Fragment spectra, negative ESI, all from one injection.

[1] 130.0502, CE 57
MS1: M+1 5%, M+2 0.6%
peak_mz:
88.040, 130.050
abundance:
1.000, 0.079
Composition C5H8NO3-; not identified further. A better scan would help confirm this. (p = 0.97). RT = 77 s.
Assigned peaks: m/z 130.050 C5H8NO3- (precursor) | m/z 88.040 C3H6NO2-
Structure candidates for C5H9NO3 [M-H]-, most likely first: N-acetylalanine, CC(=O)NC(C)C(=O)O: 0.19 | something else: 0.81

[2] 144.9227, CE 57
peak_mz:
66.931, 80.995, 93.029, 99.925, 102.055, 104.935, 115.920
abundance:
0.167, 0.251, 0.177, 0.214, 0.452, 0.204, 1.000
Likely inorganic or metal-containing ion. A better scan would help confirm this. (p = 0.78) The spectrum may be mixed. RT = 79 s

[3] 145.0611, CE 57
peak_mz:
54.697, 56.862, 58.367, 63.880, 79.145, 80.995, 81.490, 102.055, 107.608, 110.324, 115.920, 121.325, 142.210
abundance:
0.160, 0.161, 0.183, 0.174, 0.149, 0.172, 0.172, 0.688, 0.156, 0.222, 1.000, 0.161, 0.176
Composition C5H9N2O3-; not identified further. A better scan would help confirm this. Some main peaks are unassigned, so the spectrum may be mixed. The spectrum may be mixed. RT = 79 s

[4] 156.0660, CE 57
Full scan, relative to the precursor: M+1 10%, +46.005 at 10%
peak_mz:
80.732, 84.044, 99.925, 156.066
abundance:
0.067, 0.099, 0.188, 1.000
Best ion formula, uncertain: C7H10NO3-. RT = 75 s

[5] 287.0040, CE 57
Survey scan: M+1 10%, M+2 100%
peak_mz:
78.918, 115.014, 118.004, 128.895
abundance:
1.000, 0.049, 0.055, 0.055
Tentatively Propallylonal, C=C(Br)CC1(C(C)C)C(=O)NC(=O)NC1=O (C10H13BrN2O3, [M-H]-). A better scan would help confirm this. (p = 0.61). RT = 76 s.
Assigned peaks: m/z 115.014 C3H3N2O3- | m/z 78.918 Br-
Structure candidates for C10H13BrN2O3 [M-H]-, most likely first: Propallylonal, C=C(Br)CC1(C(C)C)C(=O)NC(=O)NC1=O: 0.61 | something else: 0.39

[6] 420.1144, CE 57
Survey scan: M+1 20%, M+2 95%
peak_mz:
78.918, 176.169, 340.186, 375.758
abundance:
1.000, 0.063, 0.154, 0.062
Best ion formula, uncertain: C17H23BrN7O-. (p = 0.62). RT = 78 s.
Assigned peaks: m/z 340.186 C17H22N7O- | m/z 78.918 Br-

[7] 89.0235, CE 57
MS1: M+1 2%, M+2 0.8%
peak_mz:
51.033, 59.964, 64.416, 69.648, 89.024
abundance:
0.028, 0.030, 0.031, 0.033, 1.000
Composition C3H5O3-; not identified further. A better scan would help confirm this. RT = 79 s

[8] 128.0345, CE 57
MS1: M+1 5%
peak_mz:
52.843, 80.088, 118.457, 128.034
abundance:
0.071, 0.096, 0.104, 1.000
Best ion formula, uncertain: C5H6NO3-. A better scan would help confirm this. RT = 76 s

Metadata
Mass spectrometer: Thermo Q Exactive HF hybrid Orbitrap
Run details: medium: Brain Heart Infusion; run type: medium control; treatment: Tramadolhydrochloride; material: bacterial growth medium; dose: 20 µM; chromatography: HILIC; ACQUITY UPLC BEH Amide (150 x 2.1mm,1.7um)
Title: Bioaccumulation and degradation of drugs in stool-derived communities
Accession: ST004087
